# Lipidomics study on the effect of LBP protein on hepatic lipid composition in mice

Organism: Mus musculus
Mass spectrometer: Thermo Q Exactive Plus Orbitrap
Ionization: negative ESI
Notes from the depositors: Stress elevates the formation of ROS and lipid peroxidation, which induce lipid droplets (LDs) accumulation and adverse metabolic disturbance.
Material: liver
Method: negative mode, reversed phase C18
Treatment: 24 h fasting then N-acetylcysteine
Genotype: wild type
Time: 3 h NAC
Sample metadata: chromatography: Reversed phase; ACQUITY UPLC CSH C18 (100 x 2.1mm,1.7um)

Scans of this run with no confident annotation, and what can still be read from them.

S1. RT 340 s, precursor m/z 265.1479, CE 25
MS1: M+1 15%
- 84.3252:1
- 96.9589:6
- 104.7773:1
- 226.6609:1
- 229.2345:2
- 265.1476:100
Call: Tentative composition C12H25O4S-. This scan alone may not settle the call.

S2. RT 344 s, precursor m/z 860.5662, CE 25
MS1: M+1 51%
- 255.2317:26
- 281.2470:10
- 293.2115:15 C18H29O3-
- 293.9176:8
- 301.2206:15
- 337.2391:31 C20H33O4-
- 480.3142:10
- 517.8447:6
- 554.7740:6
- 800.5434:100 C43H79NO10P-
- 800.6951:11
Call: Likely formula C44H82NO10P ([M+HCOO]-, ion C45H83NO12P-). Class: Glycerophospholipids.

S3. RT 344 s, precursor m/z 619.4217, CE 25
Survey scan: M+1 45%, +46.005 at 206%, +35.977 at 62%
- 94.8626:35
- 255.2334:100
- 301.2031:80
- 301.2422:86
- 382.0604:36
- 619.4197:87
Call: Tentative composition C36H59O8-.

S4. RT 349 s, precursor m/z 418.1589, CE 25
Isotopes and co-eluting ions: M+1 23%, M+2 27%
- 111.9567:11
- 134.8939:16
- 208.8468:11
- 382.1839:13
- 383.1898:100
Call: Ranked ion formulas (unconfirmed): C26H25ClNO2- (41% of fragment height).

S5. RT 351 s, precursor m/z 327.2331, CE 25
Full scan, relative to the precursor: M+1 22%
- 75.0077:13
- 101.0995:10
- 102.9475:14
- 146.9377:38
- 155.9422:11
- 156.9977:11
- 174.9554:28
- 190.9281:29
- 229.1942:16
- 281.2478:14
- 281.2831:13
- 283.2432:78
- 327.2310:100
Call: Ion formula C22H31O2-; adduct and structure open. This scan alone may not settle the call.

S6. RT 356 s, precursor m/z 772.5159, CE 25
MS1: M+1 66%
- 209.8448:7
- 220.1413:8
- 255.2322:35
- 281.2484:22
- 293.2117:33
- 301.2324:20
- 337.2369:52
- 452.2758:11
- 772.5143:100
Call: Tentative composition C41H75NO10P-.

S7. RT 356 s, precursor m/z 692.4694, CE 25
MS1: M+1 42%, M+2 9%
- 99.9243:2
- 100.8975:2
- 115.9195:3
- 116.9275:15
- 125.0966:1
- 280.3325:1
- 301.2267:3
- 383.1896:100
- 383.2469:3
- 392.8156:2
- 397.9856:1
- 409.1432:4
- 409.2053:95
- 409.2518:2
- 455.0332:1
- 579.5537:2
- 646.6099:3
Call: Ranked ion formulas (unconfirmed): C46H62NO4- (56% of fragment height).

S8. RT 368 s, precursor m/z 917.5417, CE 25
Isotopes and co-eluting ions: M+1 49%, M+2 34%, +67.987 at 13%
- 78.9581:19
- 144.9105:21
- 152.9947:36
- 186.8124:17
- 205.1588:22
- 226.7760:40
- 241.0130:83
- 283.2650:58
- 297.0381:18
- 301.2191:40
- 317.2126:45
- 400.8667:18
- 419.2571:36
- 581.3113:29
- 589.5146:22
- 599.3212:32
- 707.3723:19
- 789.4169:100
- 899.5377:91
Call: Likely formula C45H79O13P ([M+CH3COO]-, ion C47H82O15P-).

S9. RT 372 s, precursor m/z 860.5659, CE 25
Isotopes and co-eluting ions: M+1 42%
- 147.0396:8
- 214.0534:8
- 255.2326:33 C16H31O2-
- 301.2104:14
- 301.2434:10
- 319.2275:9 C20H31O3-
- 337.2380:38 C20H33O4-
- 462.6616:8
- 480.3097:20 C23H47NO7P-
- 800.5457:100 C43H79NO10P-
Call: Likely formula C44H82NO10P ([M+HCOO]-, ion C45H83NO12P-). Class: Glycerophospholipids.

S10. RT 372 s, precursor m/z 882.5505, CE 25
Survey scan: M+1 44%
- 144.9146:18
- 226.7655:59
- 240.1697:17
- 255.2322:100 C16H31O2-
- 301.2036:24 C19H27NO2-•
- 301.2375:36 C17H33O4-
- 304.1935:19
- 341.2138:36 C25H27N-•
- 480.3080:28
- 496.8519:18
Call: Tentative composition C45H82NNaO12P-. This ion alone may not settle the call.

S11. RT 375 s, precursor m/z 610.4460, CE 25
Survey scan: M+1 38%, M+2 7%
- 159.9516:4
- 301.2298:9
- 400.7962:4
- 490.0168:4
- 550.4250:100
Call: Ranked ion formulas (unconfirmed): C31H65NO8P- (69% of fragment height). Losses from the precursor: C2H4O2 to 550.4250.

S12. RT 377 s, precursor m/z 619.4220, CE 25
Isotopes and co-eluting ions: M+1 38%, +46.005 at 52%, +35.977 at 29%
- 255.2329:100 C16H31O2-
- 301.2016:33 C16H29O5-
- 301.2339:51
Call: Tentative composition C36H59O8-.

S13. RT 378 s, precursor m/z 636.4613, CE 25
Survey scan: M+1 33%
- 112.9846:5
- 227.7365:7
- 227.7586:9
- 301.2229:8
- 576.4409:100 C31H63NO6P-
Call: Tentative composition C33H67NO8P-.

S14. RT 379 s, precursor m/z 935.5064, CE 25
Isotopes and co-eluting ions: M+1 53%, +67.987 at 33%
- 112.9849:11 C2H2NaO4-
- 152.9954:6
- 230.0975:6
- 283.2435:24 C21H31-
- 285.2587:22 C21H33-
- 301.2354:5
- 327.2327:74 C22H31O2-
- 329.2486:98 C22H33O2-
- 584.2692:5
- 867.5179:100 C50H76O10P-
- 869.6068:5
- 902.5559:5
Call: Tentative composition C51H77NaO12P-.

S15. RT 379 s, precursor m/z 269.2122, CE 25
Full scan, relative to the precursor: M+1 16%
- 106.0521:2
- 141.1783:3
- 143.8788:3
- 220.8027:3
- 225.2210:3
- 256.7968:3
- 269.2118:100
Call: Tentative composition C16H29O3-.

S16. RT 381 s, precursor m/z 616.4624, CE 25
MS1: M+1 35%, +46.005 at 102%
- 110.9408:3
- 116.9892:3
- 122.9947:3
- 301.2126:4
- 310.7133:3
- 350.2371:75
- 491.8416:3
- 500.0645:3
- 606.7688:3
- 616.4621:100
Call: Ranked ion formulas (unconfirmed): C34H66NO6S- (45% of fragment height).

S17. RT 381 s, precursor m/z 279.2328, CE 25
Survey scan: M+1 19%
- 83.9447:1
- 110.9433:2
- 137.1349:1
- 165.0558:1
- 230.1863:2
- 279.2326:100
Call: Tentative composition C18H31O2-. Possibly formed in the source.

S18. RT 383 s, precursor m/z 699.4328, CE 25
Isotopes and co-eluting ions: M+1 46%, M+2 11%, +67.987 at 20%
- 111.0805:36 C7H11O-
- 219.0434:26
- 255.2337:100 C16H31O2-
- 301.2018:51 C16H29O5-
- 301.2388:51 C17H33O4-
- 392.0786:32
- 505.0040:34
Call: Tentative composition C37H63O12-.

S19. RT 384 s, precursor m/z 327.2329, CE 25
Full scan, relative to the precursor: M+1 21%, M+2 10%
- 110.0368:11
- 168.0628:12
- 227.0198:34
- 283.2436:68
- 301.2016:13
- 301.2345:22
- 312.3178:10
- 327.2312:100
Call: Tentative composition C22H31O2-. Possibly formed in the source.
